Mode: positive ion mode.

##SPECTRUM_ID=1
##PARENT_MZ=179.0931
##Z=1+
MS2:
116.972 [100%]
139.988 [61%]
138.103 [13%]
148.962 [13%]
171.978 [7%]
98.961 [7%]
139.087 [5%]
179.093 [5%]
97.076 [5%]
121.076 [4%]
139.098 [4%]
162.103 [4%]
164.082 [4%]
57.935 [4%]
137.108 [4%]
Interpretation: Ion formula probably C8H11N4O+. This spectrum alone may not be enough to confirm it. Much of the strong signal is not assigned to this ion. Eluted at 404 s.

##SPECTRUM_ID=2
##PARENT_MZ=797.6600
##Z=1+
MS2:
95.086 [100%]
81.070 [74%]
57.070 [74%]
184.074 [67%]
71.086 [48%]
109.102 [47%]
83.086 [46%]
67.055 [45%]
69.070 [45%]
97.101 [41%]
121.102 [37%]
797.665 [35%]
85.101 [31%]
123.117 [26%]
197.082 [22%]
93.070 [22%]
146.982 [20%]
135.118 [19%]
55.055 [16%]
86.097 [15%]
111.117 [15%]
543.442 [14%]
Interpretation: By mass alone: 135.118 C10H15+, 123.117 C9H15+, 121.102 C9H13+, 111.117 C8H15+, 109.102 C8H13+, 97.101 C7H13+, 95.086 C7H11+, 93.070 C7H9+, 86.097 C5H12N+, 85.101 C6H13+, 83.086 C6H11+, 81.070 C6H9+, 71.086 C5H11+, 69.070 C5H9+, 67.055 C5H7+, 57.070 C4H9+, 55.055 C4H7+. Eluted at 408 s.

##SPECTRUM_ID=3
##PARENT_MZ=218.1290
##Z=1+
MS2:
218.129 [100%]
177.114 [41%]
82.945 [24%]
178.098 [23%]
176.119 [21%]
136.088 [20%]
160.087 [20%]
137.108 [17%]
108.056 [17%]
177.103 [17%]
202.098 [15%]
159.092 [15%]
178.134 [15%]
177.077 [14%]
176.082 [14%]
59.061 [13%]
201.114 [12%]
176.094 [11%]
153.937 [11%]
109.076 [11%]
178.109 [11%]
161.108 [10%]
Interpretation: Losses from the precursor: C2H2O to 176.119, C3H6 to 176.082. By mass alone: 161.108 C10H13N2+, 160.087 C9H10N3+, 159.092 C10H11N2+, 137.108 C8H13N2+, 109.076 C6H9N2+, 108.056 C5H6N3+, 59.061 C2H7N2+. Eluted at 411 s.

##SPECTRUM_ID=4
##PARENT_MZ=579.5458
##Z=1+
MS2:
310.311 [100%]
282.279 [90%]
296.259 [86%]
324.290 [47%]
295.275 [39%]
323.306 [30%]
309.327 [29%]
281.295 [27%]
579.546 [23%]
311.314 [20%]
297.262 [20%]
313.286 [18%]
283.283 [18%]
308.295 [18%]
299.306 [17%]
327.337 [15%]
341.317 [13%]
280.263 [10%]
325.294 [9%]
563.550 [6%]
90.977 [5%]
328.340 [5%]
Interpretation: Ion C36H71N2O3+, likely [M+H]+ of C36H70N2O3; structure open. Eluted at 412 s.
Assigned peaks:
280.263 = C18H34NO+
281.295 = C18H37N2+
282.279 = C18H36NO+
295.275 = C18H35N2O+
296.259 = C18H34NO2+
299.306 = C18H39N2O+
308.295 = C20H38NO+
309.327 = C20H41N2+
310.311 = C20H40NO+
313.286 = C18H37N2O2+
323.306 = C20H39N2O+
324.290 = C20H38NO2+
327.337 = C20H43N2O+
341.317 = C20H41N2O2+
579.546 = C36H71N2O3+ precursor
Possible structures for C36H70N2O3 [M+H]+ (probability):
CCCCCCCCCCCCCCCC(=O)NCCN(C(C)=O)C(=O)CCCCCCCCCCCCCCC (in silico), p=13%
CCCCCCCCCCCCCCCC(=O)N(CCNC(C)=O)C(=O)CCCCCCCCCCCCCCC (in silico), p=3%
something else, p=84%

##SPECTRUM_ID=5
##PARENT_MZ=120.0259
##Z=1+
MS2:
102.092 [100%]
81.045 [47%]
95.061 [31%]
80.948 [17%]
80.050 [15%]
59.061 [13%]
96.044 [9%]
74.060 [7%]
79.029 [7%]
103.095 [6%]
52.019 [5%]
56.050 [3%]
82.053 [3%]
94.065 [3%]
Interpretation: No annotation. Eluted at 412 s.

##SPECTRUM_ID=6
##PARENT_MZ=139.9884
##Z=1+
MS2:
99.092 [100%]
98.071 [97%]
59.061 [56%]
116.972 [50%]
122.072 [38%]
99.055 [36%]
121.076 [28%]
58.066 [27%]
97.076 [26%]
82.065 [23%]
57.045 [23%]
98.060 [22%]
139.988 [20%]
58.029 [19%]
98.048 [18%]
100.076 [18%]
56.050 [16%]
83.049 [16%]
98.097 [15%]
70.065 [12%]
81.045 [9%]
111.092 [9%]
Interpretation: No confident match or formula. Eluted at 415 s.

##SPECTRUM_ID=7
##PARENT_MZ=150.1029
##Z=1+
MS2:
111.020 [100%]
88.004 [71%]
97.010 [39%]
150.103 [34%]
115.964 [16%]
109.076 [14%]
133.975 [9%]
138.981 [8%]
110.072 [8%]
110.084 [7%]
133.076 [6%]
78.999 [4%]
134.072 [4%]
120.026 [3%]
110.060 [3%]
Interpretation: Ion formula probably C8H12N3+. Possibly formed in the source. Much of the strong signal is not assigned to this ion. Eluted at 415 s.

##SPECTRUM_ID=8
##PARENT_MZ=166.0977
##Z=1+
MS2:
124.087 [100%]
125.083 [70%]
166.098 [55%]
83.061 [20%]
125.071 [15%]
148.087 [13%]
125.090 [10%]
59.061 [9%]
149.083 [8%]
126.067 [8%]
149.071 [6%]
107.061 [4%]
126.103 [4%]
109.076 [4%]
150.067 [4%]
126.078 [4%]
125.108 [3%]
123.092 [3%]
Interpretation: Ion C8H12N3O+, likely [M+H]+ of C8H11N3O; structure open. Eluted at 416 s.
Assigned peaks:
59.061 = C2H7N2+
83.061 = C4H7N2+ (loss of C4H5NO)
107.061 = C6H7N2+ (loss of C2H5NO)
124.087 = C6H10N3+ (loss of C2H2O)
125.071 = C6H9N2O+ (loss of C2H3N)
126.067 = C5H8N3O+ (loss of C3H4)
148.087 = C8H10N3+ (loss of H2O)
149.071 = C8H9N2O+ (loss of NH3)
166.098 = C8H12N3O+ precursor
Possible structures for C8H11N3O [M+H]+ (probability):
N-(2,5-dimethylpyrimidin-4-yl)acetamide, CC(=O)Nc1nc(C)ncc1C (in silico), p=9%
CC(=O)Nc1cnc(C)nc1C (in silico), p=4%
CC(=O)Nc1nc(C)cnc1C (in silico), p=4%
something else, p=83%

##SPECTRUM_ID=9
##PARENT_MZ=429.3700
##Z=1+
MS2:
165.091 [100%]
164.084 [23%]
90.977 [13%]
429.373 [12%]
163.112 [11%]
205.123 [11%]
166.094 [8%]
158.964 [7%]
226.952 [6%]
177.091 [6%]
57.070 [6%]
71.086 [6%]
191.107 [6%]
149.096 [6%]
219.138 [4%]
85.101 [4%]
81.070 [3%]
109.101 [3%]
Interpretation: Candidate ion formulas, none certain: C24H49N2O4+, score 0.39. By mass alone: 149.096 C10H13O+, 71.086 C5H11+, 57.070 C4H9+. Eluted at 418 s.

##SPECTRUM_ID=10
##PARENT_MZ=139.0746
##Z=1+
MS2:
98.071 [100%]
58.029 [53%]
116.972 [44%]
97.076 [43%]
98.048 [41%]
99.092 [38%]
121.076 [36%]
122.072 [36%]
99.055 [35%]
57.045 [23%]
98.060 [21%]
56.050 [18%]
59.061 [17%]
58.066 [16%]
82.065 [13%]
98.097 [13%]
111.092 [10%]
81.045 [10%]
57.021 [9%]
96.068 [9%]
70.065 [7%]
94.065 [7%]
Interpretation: By mass alone: 122.072 C6H8N3+, 99.055 C4H7N2O+, 98.071 C4H8N3+, 98.060 C5H8NO+, 97.076 C5H9N2+, 94.065 C6H8N+, 82.065 C5H8N+, 81.045 C4H5N2+, 70.065 C4H8N+, 59.061 C2H7N2+, 58.066 C3H8N+. Eluted at 420 s.

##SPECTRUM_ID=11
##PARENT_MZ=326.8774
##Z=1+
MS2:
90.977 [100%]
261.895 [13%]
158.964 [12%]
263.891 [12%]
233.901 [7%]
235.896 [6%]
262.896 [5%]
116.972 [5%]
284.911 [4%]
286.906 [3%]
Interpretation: Reads as inorganic or metal-containing ion. Eluted at 424 s.

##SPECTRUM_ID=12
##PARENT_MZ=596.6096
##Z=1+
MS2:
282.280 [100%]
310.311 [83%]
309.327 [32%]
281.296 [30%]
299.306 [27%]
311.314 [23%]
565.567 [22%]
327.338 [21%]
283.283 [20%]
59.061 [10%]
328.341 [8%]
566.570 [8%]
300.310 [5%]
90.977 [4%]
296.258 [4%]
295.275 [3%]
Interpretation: Tentatively N-[2-(heptadecanoylamino)ethyl]octadecanamide, CCCCCCCCCCCCCCCCCC(=O)NCCNC(=O)CCCCCCCCCCCCCCCC or a related isomer (C37H74N2O2, [M+NH4]+). Eluted at 425 s.
Assigned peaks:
59.061 = C2H7N2+
281.296 = C18H37N2+
282.280 = C18H36NO+
299.306 = C18H39N2O+
309.327 = C20H41N2+
310.311 = C20H40NO+
327.338 = C20H43N2O+
565.567 = C36H73N2O2+ (loss of CH5N)
Possible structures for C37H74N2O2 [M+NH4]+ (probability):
N-[2-(heptadecanoylamino)ethyl]octadecanamide, CCCCCCCCCCCCCCCCCC(=O)NCCNC(=O)CCCCCCCCCCCCCCCC, p=51%
something else, p=49%

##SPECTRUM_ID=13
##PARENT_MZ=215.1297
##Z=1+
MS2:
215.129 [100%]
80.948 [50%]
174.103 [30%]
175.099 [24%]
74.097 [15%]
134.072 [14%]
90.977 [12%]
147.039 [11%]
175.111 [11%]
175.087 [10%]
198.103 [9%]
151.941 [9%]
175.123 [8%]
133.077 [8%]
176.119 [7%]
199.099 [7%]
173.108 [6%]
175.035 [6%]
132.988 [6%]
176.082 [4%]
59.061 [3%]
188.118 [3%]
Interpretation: Ion formula probably C12H15N4+. This spectrum alone may not be enough to confirm it. Eluted at 432 s.
Assigned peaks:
59.061 = C2H7N2+
133.077 = C8H9N2+ (loss of C4H6N2)
134.072 = C7H8N3+ (loss of C5H7N)
173.108 = C11H13N2+ (loss of CH2N2)
174.103 = C10H12N3+ (loss of C2H3N)
175.099 = C9H11N4+ (loss of C3H4)
175.111 = C10H13N3+•
175.123 = C11H15N2+ (loss of CN2)
176.119 = C10H14N3+ (loss of C2HN)
188.118 = C11H14N3+ (loss of HCN)
198.103 = C12H12N3+ (loss of NH3)
199.099 = C11H11N4+ (loss of CH4)
215.129 = C12H15N4+ precursor

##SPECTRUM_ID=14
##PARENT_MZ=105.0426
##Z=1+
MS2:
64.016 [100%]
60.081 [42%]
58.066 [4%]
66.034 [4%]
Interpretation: Ion formula probably C4H6N2Na+. This ion alone may not settle the call. Eluted at 434 s.
Assigned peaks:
64.016 = C2H3NNa+ (loss of C2H3N)

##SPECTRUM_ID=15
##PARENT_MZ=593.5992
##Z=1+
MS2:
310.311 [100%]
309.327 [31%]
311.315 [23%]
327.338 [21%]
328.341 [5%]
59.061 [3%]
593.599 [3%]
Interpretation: Likely CCCCCCCCCCCCCCCCCC(=O)NCCNC(=O)CCCCCCCCCCCCCCCCC or a close isomer (C38H76N2O2, [M+H]+). Eluted at 435 s.
Assigned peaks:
309.327 = C20H41N2+
310.311 = C20H40NO+
327.338 = C20H43N2O+
593.599 = C38H77N2O2+ precursor
Possible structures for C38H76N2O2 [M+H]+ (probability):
CCCCCCCCCCCCCCCCCC(=O)NCCNC(=O)CCCCCCCCCCCCCCCCC, p=75%
something else, p=25%

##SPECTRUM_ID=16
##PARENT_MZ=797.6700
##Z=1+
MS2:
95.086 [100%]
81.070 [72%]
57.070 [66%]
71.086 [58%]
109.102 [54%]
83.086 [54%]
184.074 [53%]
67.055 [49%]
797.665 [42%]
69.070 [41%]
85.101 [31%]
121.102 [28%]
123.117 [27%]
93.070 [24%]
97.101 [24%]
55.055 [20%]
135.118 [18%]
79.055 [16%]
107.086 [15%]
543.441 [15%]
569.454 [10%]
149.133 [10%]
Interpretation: By mass alone: 149.133 C11H17+, 135.118 C10H15+, 123.117 C9H15+, 121.102 C9H13+, 109.102 C8H13+, 107.086 C8H11+, 97.101 C7H13+, 95.086 C7H11+, 93.070 C7H9+, 85.101 C6H13+, 83.086 C6H11+, 81.070 C6H9+, 79.055 C6H7+, 71.086 C5H11+, 69.070 C5H9+, 67.055 C5H7+, 57.070 C4H9+, 55.055 C4H7+. Eluted at 436 s.

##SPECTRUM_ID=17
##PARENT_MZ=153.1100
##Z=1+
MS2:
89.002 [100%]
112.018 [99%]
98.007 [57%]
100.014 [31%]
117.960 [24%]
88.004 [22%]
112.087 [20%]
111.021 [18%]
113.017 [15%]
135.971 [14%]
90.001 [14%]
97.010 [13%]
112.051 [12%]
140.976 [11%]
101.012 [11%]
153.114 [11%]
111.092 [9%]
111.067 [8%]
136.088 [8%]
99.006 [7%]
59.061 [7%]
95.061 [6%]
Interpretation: By mass alone: 59.061 C2H7N2+. Eluted at 438 s.

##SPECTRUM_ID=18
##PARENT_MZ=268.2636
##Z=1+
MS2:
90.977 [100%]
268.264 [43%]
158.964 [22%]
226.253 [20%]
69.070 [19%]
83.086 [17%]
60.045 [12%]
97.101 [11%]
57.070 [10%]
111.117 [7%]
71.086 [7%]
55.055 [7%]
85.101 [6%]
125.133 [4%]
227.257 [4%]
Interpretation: Ion formula probably C17H34NO+. Much of the strong signal is not assigned to this ion. Eluted at 442 s.

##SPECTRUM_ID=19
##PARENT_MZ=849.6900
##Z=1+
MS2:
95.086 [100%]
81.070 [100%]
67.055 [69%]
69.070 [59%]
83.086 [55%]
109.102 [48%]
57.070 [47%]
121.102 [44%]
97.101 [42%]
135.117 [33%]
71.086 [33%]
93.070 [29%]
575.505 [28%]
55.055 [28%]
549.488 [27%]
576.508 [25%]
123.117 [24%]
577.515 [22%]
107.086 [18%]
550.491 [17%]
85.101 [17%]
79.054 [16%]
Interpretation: Ion formula probably C53H94NaO6+. Eluted at 443 s.
Assigned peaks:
55.055 = C4H7+
57.070 = C4H9+
67.055 = C5H7+
69.070 = C5H9+
71.086 = C5H11+
79.054 = C6H7+
81.070 = C6H9+
83.086 = C6H11+
85.101 = C6H13+
93.070 = C7H9+
95.086 = C7H11+
97.101 = C7H13+
107.086 = C8H11+
109.102 = C8H13+
121.102 = C9H13+
123.117 = C9H15+
135.117 = C10H15+

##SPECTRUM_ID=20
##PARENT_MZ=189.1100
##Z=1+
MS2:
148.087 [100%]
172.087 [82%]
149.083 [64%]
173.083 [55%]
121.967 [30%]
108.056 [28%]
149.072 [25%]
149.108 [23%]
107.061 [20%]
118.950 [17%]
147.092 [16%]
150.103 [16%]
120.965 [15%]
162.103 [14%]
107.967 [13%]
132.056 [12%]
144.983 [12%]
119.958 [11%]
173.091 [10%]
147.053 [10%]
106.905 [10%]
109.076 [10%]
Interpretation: By mass alone: 150.103 C8H12N3+, 109.076 C6H9N2+, 108.056 C5H6N3+, 107.061 C6H7N2+. Eluted at 444 s.

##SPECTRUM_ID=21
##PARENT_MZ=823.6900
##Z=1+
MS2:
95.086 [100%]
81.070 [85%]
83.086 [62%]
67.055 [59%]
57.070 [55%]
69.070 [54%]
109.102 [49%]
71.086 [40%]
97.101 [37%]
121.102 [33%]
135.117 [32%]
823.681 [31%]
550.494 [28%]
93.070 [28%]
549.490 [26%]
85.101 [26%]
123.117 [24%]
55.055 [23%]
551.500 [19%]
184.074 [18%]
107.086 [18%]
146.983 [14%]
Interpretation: By mass alone: 135.117 C10H15+, 123.117 C9H15+, 121.102 C9H13+, 109.102 C8H13+, 107.086 C8H11+, 97.101 C7H13+, 95.086 C7H11+, 93.070 C7H9+, 85.101 C6H13+, 83.086 C6H11+, 81.070 C6H9+, 71.086 C5H11+, 69.070 C5H9+, 67.055 C5H7+, 57.070 C4H9+, 55.055 C4H7+. Eluted at 445 s.

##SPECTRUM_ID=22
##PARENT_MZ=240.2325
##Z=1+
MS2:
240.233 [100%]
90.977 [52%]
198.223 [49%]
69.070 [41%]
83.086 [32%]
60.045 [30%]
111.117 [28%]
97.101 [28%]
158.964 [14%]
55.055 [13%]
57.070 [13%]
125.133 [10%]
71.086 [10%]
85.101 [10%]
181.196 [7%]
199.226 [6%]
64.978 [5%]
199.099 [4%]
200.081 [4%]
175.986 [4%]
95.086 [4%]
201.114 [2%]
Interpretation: Ion formula C15H30NO+; adduct and structure open. Eluted at 450 s.
Assigned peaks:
55.055 = C4H7+
57.070 = C4H9+
60.045 = C2H6NO+
69.070 = C5H9+
71.086 = C5H11+
83.086 = C6H11+
85.101 = C6H13+
95.086 = C7H11+
97.101 = C7H13+
111.117 = C8H15+
125.133 = C9H17+
181.196 = C13H25+ (loss of C2H5NO)
198.223 = C13H28N+ (loss of C2H2O)
240.233 = C15H30NO+ precursor

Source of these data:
Species: Mus musculus
Mass spectrometer: Q Exactive
Study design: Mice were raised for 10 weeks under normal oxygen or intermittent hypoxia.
Sample metadata: material: pulmonary artery
Title: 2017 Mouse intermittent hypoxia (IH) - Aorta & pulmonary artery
